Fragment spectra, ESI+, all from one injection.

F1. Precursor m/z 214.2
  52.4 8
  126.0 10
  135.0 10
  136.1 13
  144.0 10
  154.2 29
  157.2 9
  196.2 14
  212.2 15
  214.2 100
Best ion formula, uncertain: C11H24N3O+. This spectrum alone may not be enough to confirm it. It comes off at 2.9 min.

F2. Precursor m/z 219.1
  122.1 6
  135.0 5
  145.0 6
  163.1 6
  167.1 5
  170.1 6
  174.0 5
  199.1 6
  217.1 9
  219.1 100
Best ion formula, uncertain: C11H16NaO3+. This ion alone may not settle the call. It comes off at 2.9 min.

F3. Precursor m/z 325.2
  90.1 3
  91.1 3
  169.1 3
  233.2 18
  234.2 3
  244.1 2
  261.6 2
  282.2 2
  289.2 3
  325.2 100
Best ion formula, uncertain: C21H29N2O+. This scan alone may not settle the call. It comes off at 3.0 min.

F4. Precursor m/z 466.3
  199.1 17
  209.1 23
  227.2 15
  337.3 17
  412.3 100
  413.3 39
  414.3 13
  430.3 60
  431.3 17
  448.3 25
[M+H]+ of C26H43NO6; probably glycocholic acid, CC(CCC(=O)NCC(=O)O)C1CCC2C3C(O)CC4CC(O)CCC4(C)C3CC(O)C12C or a near isomer. Likely class: Steroids and steroid derivatives. This scan alone may not settle the call. Confidence 0.84. It comes off at 3.0 min.
Ranked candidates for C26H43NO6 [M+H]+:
0.36 glycocholic acid, CC(CCC(=O)NCC(=O)O)C1CCC2C3C(O)CC4CC(O)CCC4(C)C3CC(O)C12C
0.06 CC(CCC(=O)NCC(=O)O)C1CCC2C3(O)CCC4CC(O)CCC4(C)C3CC(O)C12C
0.03 glycohyocholic acid, CC(CCC(=O)NCC(=O)O)C1CCC2C3C(O)C(O)C4CC(O)CCC4(C)C3CCC12C
0.55 none of these

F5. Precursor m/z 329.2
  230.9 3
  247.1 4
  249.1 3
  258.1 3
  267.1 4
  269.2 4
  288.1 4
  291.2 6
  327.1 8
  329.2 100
Best ion formula, uncertain: C18H26NaO4+. This ion alone may not settle the call. It comes off at 3.1 min.

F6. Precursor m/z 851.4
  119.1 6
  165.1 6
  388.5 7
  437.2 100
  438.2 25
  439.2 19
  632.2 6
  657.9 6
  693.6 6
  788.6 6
Best ion formula, uncertain: C48H60NaO12+. This scan alone may not settle the call. Confidence 0.69. It comes off at 4.2 min.

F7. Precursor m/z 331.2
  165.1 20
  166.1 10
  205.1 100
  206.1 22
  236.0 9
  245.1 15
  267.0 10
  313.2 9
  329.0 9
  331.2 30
Best ion formula, uncertain: C18H28NaO4+. This scan alone may not settle the call. Confidence 0.84. It comes off at 5.2 min.

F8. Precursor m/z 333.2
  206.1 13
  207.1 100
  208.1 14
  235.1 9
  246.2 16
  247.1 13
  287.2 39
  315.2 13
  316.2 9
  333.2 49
C18H30NaO4+; most likely C18H30O4 as [M+Na]+. No structure assigned. This scan alone may not settle the call. Confidence 0.80. It comes off at 5.5 min.

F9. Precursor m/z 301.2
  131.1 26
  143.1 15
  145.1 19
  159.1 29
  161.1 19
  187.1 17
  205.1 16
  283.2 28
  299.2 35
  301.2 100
Best ion formula, uncertain: C20H29O2+. This scan alone may not settle the call. It comes off at 5.7 min.

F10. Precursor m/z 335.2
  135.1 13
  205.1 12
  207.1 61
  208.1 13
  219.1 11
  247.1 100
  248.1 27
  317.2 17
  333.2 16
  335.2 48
Best ion formula, uncertain: C18H32NaO4+. This scan alone may not settle the call. Confidence 0.68. It comes off at 6.2 min.

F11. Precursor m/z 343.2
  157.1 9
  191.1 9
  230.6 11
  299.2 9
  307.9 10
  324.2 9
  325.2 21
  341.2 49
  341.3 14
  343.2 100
Best ion formula, uncertain: C20H32NaO3+. This ion alone may not settle the call. It comes off at 6.4 min.

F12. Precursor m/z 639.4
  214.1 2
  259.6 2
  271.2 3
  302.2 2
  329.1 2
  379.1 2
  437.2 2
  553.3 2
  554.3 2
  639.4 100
Best ion formula, uncertain: C33H60NaO10+. This ion alone may not settle the call. It comes off at 6.7 min.

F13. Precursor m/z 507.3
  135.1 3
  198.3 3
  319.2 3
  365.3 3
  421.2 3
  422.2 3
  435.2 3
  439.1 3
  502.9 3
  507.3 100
Best ion formula, uncertain: C27H48NaO7+. This ion alone may not settle the call. It comes off at 6.8 min.

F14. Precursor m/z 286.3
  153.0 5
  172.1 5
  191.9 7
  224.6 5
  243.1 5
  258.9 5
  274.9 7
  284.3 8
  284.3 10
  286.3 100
Composition C18H40NO+; not identified further. This scan alone may not settle the call. It comes off at 7.1 min.

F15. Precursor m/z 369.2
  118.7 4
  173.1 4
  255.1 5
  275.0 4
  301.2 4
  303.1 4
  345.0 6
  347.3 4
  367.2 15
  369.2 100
Composition C22H34NaO3+; not identified further. This scan alone may not settle the call. It comes off at 7.5 min.

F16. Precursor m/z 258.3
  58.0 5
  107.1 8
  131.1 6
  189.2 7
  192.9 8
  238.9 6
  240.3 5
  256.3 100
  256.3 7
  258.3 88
Best ion formula, uncertain: C16H36NO+. This scan alone may not settle the call. It comes off at 7.9 min.

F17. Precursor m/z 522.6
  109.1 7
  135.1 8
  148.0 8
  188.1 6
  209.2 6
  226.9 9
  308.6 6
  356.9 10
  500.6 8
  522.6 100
Best ion formula, uncertain: C36H76N+. This scan alone may not settle the call. It comes off at 8.7 min.

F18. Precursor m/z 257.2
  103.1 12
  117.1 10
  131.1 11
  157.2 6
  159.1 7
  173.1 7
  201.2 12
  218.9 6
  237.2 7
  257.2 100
Best ion formula, uncertain: C16H33O2+. This scan alone may not settle the call. It comes off at 8.9 min.

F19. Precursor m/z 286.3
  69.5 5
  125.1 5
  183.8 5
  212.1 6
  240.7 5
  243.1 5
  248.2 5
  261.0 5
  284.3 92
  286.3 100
Best ion formula, uncertain: C18H40NO+. This scan alone may not settle the call. It comes off at 9.2 min.

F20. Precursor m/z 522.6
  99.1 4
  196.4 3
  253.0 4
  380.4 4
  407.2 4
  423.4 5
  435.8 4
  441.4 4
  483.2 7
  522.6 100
Best ion formula, uncertain: C36H76N+. This scan alone may not settle the call. It comes off at 9.3 min.

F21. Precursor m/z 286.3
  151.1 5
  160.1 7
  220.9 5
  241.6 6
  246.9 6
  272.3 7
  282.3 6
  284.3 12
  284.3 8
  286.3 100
Best ion formula, uncertain: C18H40NO+. This scan alone may not settle the call. It comes off at 9.8 min.

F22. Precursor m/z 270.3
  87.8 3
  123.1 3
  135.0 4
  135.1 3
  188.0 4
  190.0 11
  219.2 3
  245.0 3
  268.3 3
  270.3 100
Best ion formula, uncertain: C17H36NO+. This scan alone may not settle the call. It comes off at 9.8 min.

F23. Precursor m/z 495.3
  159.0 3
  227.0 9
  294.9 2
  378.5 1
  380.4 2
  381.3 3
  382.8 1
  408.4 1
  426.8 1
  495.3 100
Composition C29H45NaO3P+; not identified further. This ion alone may not settle the call. It comes off at 10.2 min.

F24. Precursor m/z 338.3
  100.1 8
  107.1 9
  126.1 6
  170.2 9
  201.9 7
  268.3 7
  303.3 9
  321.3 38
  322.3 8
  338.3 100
Composition C22H44NO+; not identified further. This scan alone may not settle the call. It comes off at 10.3 min.

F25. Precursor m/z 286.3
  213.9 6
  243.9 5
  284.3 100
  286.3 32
Composition C18H40NO+; not identified further. This scan alone may not settle the call. It comes off at 10.3 min.

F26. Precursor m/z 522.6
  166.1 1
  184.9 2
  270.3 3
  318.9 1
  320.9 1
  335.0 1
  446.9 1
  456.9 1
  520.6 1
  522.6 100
Best ion formula, uncertain: C36H76N+. This scan alone may not settle the call. It comes off at 10.3 min.

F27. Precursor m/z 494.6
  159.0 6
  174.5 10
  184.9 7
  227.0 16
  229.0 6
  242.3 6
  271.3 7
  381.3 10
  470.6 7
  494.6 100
Best ion formula, uncertain: C34H72N+. This scan alone may not settle the call. It comes off at 10.6 min.

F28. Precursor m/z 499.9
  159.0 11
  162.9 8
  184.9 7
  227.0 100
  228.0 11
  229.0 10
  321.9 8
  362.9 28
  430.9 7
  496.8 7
Likely inorganic or metal-containing ion. This scan alone may not settle the call. Confidence 0.72. It comes off at 10.7 min.

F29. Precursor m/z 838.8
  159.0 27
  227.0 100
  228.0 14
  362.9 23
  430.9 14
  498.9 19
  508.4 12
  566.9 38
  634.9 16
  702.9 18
Probably not a sample metabolite as such: salt cluster ion, C12H8O20F6Na11+. This scan alone may not settle the call. Confidence 0.91. It comes off at 10.8 min.

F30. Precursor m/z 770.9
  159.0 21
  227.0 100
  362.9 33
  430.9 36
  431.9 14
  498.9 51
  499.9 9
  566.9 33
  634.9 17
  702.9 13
Probably not a sample metabolite as such: salt cluster ion, C11H7O18F6Na10+. This scan alone may not settle the call. Confidence 0.88. It comes off at 10.9 min.

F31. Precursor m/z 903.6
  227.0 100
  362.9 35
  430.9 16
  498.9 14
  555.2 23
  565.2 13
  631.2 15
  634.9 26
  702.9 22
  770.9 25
Best ion formula, uncertain: C55H75N4O7+. This scan alone may not settle the call. It comes off at 10.9 min.

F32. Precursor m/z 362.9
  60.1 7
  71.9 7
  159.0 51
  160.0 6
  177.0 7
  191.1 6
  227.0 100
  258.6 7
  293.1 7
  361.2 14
Likely inorganic or metal-containing ion. This scan alone may not settle the call. Confidence 0.58. It comes off at 10.9 min.

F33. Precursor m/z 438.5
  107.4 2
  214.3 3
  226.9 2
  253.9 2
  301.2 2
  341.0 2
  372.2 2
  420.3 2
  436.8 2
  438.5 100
Best ion formula, uncertain: C30H64N+. This scan alone may not settle the call. It comes off at 11.3 min.

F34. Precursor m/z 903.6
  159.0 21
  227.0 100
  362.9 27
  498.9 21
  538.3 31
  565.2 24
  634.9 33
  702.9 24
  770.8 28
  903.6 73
Best ion formula, uncertain: C55H75N4O7+. This scan alone may not settle the call. It comes off at 11.4 min.

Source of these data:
Sample origin: Cyanobacteria
MS platform: maXis
Preparation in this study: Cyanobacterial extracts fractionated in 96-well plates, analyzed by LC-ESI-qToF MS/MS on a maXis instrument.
Method: LC-ESI-qToF MS/MS, maXis
Data set: Cyanobacteria
